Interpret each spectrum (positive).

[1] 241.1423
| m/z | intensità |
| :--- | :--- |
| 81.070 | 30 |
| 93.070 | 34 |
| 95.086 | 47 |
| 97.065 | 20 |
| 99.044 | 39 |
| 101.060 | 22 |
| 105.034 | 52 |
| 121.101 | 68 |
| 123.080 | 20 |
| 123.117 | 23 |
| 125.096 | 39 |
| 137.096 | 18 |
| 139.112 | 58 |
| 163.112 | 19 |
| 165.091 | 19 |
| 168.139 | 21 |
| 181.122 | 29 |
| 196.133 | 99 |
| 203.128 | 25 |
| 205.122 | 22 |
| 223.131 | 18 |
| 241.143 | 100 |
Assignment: Composition C13H21O4+; not identified further. A better scan would help confirm this. Estimated probability 0.97. Observed at 2.4 min.
Possible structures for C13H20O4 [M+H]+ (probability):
tridecane-2,5,8,11-tetrone, CCC(=O)CCC(=O)CCC(=O)CCC(C)=O (0.09)
tridecane-2,5,8,12-tetrone, CC(=O)CCCC(=O)CCC(=O)CCC(C)=O (0.05)
tridecane-2,5,9,12-tetrone, CC(=O)CCC(=O)CCCC(=O)CCC(C)=O (0.05)
other (0.81)
Fragment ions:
81.070 C6H9+
93.070 C7H9+
95.086 C7H11+
97.065 C6H9O+
99.044 C5H7O2+
101.060 C5H9O2+
105.034 C7H5O+
121.101 C9H13+
123.080 C8H11O+
123.117 C9H15+
125.096 C8H13O+
137.096 C9H13O+
139.112 C9H15O+
163.112 C11H15O+ (C2H6O3 lost)
165.091 C10H13O2+ (C3H8O2 lost)
181.122 C11H17O2+ (C2H4O2 lost)
203.128 C10H19O4+ (C3H2 lost)
205.122 C13H17O2+ (2 H2O lost)
241.143 precursor

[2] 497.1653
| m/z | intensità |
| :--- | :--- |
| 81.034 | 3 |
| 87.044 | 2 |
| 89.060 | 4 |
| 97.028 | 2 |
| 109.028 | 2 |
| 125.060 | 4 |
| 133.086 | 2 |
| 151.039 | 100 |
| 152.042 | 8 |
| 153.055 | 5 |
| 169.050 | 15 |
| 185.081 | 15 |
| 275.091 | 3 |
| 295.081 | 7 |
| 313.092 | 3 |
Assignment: [M+H]+ of C23H28O12; a weak lead is COc1cc(C(=O)OCC2OC(Oc3cc(OC)c(OC)c(OC)c3)C(O)C(O)C2O)ccc1O or something close to it. Likely class: Tannins. Estimated probability 0.53. Observed at 2.4 min.
Possible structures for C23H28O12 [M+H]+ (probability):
COc1cc(C(=O)OCC2OC(Oc3cc(OC)c(OC)c(OC)c3)C(O)C(O)C2O)ccc1O (0.53)
other (0.47)
Fragment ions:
89.060 C4H9O2+
125.060 C7H9O2+
151.039 C8H7O3+
153.055 C8H9O3+
169.050 C8H9O4+
185.081 C9H13O4+
295.081 C14H15O7+

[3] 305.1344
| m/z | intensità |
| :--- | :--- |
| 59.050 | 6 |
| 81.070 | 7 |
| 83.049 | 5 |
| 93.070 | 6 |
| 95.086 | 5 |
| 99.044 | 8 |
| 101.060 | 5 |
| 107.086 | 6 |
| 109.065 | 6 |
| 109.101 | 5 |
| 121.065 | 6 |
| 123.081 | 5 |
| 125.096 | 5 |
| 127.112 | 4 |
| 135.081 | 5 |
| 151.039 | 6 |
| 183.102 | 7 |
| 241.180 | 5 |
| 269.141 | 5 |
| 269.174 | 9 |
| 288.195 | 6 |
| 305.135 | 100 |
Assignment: C15H22NaO5+; most likely C15H22O5 as [M+Na]+. No structure assigned. Estimated probability 0.91. Observed at 2.5 min.
Fragment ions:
59.050 C3H7O+
81.070 C6H9+
83.049 C5H7O+
93.070 C7H9+
95.086 C7H11+
99.044 C5H7O2+
101.060 C5H9O2+
107.086 C8H11+
109.065 C7H9O+
109.101 C8H13+
121.065 C8H9O+
123.081 C8H11O+
125.096 C8H13O+
127.112 C8H15O+
135.081 C9H11O+
151.039 C8H7O3+
183.102 C10H15O3+
305.135 precursor

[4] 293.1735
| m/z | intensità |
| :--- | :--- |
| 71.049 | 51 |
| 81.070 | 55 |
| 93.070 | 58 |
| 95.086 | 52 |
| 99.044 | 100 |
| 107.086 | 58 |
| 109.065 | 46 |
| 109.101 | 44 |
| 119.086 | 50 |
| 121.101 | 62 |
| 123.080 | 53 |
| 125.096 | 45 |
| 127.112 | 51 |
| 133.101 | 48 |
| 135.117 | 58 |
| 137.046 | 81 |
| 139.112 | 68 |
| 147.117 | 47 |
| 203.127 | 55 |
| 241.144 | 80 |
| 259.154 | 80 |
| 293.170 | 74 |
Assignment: Mass differences fit C6H10O4 to 147.117. Low-mass fragments fit 147.117 C11H15+, 135.117 C10H15+, 133.101 C10H13+, 121.101 C9H13+, 119.086 C9H11+, 109.101 C8H13+, 107.086 C8H11+, 95.086 C7H11+, 93.070 C7H9+, 81.070 C6H9+, 71.049 C4H7O+. Observed at 2.4 min.

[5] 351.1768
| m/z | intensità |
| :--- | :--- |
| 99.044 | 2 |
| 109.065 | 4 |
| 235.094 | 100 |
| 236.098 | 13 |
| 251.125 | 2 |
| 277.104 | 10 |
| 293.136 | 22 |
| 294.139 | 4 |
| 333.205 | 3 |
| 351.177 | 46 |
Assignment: C17H28NaO6+; most likely C17H28O6 as [M+Na]+. No structure assigned. Estimated probability 0.89. Observed at 2.5 min.
Fragment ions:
235.094 C11H16NaO4+
277.104 C13H18NaO5+ (C4H10O lost)
293.136 C14H22NaO5+ (C3H6O lost)
351.177 precursor

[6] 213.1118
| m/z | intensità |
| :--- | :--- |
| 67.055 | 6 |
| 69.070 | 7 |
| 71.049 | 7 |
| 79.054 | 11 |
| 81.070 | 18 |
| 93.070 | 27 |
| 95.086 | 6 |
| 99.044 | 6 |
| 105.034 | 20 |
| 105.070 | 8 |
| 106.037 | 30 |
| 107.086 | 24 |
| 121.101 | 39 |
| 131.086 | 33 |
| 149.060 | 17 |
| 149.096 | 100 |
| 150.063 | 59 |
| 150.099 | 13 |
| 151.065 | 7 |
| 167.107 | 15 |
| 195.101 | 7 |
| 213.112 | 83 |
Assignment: C11H17O4+; most likely C11H16O4 as [M+H]+. No structure assigned. Estimated probability 0.82. Observed at 2.4 min.
Fragment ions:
67.055 C5H7+
69.070 C5H9+
71.049 C4H7O+
79.054 C6H7+
81.070 C6H9+
93.070 C7H9+
95.086 C7H11+
99.044 C5H7O2+
105.034 C7H5O+
105.070 C8H9+
107.086 C8H11+
121.101 C9H13+ (C2H4O4 lost)
131.086 C10H11+ (CH6O4 lost)
149.060 C9H9O2+ (C2H8O2 lost)
149.096 C10H13O+ (CH2O2 + H2O lost)
167.107 C10H15O2+ (CH2O2 lost)
195.101 C11H15O3+ (H2O lost)
213.112 precursor

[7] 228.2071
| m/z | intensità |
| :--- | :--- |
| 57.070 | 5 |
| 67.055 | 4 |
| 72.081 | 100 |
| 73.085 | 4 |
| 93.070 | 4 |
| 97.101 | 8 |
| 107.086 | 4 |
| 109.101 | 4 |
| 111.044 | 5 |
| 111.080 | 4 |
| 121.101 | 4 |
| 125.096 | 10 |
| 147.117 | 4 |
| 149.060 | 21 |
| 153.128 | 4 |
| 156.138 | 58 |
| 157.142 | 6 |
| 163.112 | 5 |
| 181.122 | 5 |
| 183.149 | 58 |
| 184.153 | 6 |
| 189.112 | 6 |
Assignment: Ion formula probably C12H26N3O+. A better scan would help confirm this. Estimated probability 0.90. Observed at 2.5 min.
Fragment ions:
57.070 C4H9+
72.081 C4H10N+
97.101 C7H13+
107.086 C8H11+
109.101 C8H13+
121.101 C9H13+
125.096 C8H13O+
153.128 C10H17O+ (C2H9N3 lost)
156.138 C9H18NO+ (C3H8N2 lost)
183.149 C10H19N2O+ (C2H7N lost)

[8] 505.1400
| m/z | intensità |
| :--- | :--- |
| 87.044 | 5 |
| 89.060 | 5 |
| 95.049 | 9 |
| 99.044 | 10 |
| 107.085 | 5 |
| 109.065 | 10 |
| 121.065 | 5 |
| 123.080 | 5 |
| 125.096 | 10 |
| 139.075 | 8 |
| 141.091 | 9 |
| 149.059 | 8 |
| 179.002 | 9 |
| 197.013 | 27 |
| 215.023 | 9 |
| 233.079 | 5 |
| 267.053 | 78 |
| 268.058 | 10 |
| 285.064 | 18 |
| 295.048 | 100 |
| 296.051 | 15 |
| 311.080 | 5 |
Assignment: Low-mass fragments fit 107.085 C8H11+. Candidate ion formulas, none certain: C21H29O12S+ 0.14. Observed at 2.5 min.

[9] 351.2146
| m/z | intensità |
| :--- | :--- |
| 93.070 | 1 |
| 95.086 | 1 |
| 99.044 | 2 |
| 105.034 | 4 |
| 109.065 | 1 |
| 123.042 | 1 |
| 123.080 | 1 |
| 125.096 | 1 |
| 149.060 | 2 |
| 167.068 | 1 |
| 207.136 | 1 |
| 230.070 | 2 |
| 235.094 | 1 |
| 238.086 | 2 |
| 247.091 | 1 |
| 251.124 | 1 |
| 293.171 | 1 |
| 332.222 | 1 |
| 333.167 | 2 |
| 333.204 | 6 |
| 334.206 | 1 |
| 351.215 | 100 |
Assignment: Ion formula probably C18H32NaO5+. Estimated probability 0.56. Observed at 2.4 min.
Fragment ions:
93.070 C7H9+
95.086 C7H11+
99.044 C5H7O2+
105.034 C7H5O+
109.065 C7H9O+
123.042 C5H8NaO2+
123.080 C8H11O+
125.096 C8H13O+
149.060 C9H9O2+
167.068 C7H12NaO3+
207.136 C11H20NaO2+
235.094 C11H16NaO4+
251.124 C12H20NaO4+
293.171 C15H26NaO4+ (C3H6O lost)
333.204 C18H30NaO4+ (H2O lost)
351.215 precursor

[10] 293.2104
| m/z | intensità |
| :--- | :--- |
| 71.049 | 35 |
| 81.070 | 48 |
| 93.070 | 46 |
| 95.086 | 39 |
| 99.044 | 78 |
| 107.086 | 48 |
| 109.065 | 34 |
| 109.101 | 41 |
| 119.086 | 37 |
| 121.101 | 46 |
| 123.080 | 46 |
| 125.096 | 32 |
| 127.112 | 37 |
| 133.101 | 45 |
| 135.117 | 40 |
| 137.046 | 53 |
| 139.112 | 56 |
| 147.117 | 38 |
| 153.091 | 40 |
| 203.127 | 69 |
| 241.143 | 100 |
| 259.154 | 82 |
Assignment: Composition C18H29O3+; not identified further. Estimated probability 1.00. Observed at 2.4 min.
Fragment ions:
71.049 C4H7O+
81.070 C6H9+
93.070 C7H9+
95.086 C7H11+
99.044 C5H7O2+
107.086 C8H11+
109.065 C7H9O+
109.101 C8H13+
119.086 C9H11+
121.101 C9H13+
123.080 C8H11O+
125.096 C8H13O+
127.112 C8H15O+
133.101 C10H13+
135.117 C10H15+
139.112 C9H15O+
147.117 C11H15+
153.091 C9H13O2+

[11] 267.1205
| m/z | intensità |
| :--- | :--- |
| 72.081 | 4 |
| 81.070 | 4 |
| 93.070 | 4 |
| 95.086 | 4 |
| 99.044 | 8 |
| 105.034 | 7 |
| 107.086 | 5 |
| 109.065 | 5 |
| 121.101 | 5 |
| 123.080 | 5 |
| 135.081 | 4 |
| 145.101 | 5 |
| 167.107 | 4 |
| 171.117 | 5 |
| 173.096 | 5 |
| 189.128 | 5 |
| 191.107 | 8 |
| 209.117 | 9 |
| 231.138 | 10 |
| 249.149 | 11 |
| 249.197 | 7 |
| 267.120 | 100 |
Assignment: C12H20NaO5+; most likely C12H20O5 as [M+Na]+. No structure assigned. Estimated probability 0.85. Observed at 2.5 min.
Fragment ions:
81.070 C6H9+
93.070 C7H9+
95.086 C7H11+
99.044 C5H7O2+
105.034 C7H5O+
107.086 C8H11+
109.065 C7H9O+
121.101 C9H13+
123.080 C8H11O+
135.081 C9H11O+
145.101 C11H13+
167.107 C10H15O2+
173.096 C12H13O+ (H7NaO4 lost)
191.107 C12H15O2+ (H5NaO3 lost)
209.117 C12H17O3+ (H3NaO2 lost)
267.120 precursor

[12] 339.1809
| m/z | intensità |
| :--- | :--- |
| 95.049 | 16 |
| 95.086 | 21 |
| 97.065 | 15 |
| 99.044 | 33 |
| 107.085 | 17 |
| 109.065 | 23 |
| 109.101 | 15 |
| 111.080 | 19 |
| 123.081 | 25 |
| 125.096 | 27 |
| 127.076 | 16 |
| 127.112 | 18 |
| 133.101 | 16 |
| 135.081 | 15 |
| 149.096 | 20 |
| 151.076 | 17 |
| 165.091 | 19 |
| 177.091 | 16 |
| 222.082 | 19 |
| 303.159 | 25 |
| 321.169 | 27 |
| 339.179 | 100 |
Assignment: Composition C18H27O6+; not identified further. A better scan would help confirm this. Estimated probability 0.97. Observed at 2.5 min.
Fragment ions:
95.049 C6H7O+
95.086 C7H11+
97.065 C6H9O+
99.044 C5H7O2+
107.085 C8H11+
109.065 C7H9O+
109.101 C8H13+
111.080 C7H11O+
123.081 C8H11O+
125.096 C8H13O+
127.076 C7H11O2+
127.112 C8H15O+
133.101 C10H13+
135.081 C9H11O+
149.096 C10H13O+
151.076 C9H11O2+
165.091 C10H13O2+
177.091 C11H13O2+
303.159 C18H23O4+ (2 H2O lost)
321.169 C18H25O5+ (H2O lost)
339.179 precursor

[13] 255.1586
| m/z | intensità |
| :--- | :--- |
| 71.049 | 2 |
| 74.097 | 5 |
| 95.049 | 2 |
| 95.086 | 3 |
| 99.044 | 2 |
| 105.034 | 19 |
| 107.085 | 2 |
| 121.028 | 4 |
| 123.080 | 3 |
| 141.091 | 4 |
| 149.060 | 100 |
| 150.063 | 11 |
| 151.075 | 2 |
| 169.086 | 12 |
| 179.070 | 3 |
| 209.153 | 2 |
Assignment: C14H23O4+; most likely C14H22O4 as [M+H]+. No structure assigned. Much of the strong signal is not assigned to this ion. Observed at 2.5 min.

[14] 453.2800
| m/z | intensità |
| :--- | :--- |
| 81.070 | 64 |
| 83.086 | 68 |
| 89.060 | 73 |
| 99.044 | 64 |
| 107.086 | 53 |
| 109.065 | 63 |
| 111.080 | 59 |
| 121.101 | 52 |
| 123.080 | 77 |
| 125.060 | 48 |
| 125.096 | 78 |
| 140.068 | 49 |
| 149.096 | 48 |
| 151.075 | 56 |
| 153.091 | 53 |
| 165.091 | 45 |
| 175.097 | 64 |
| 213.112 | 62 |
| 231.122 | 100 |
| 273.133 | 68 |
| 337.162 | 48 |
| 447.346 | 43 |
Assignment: Low-mass fragments fit 121.101 C9H13+, 107.086 C8H11+, 89.060 C4H9O2+, 83.086 C6H11+, 81.070 C6H9+. Candidate ion formulas, none certain: C20H41N2O9+ 0.17. Observed at 2.5 min.

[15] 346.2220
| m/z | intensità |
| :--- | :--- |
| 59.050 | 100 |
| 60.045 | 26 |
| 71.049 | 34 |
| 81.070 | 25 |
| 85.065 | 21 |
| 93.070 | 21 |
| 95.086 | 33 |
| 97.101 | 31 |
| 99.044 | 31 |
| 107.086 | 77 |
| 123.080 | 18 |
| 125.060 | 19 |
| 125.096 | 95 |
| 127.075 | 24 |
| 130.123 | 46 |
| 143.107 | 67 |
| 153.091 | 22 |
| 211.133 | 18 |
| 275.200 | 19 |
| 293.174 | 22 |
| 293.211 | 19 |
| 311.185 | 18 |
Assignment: Ion formula probably C17H32NO6+. Estimated probability 0.81. Observed at 2.5 min.
Fragment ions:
59.050 C3H7O+
71.049 C4H7O+
81.070 C6H9+
85.065 C5H9O+
93.070 C7H9+
95.086 C7H11+
97.101 C7H13+
99.044 C5H7O2+
107.086 C8H11+
123.080 C8H11O+
125.060 C7H9O2+
125.096 C8H13O+
127.075 C7H11O2+
143.107 C8H15O2+
153.091 C9H13O2+
211.133 C12H19O3+
293.174 C17H25O4+ (2 H2O + NH3 lost)
311.185 C17H27O5+ (H2O + NH3 lost)

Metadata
Source: Homo sapiens
Acquired on: Q Exactive
Sample metadata: time: day 5; method: C18 reverse phase, positive ESI, Q Exactive; extract: ethanol-water (9:1); material: oral cavity swab
Keywords: SEED, untargeted metabolomics, fecal
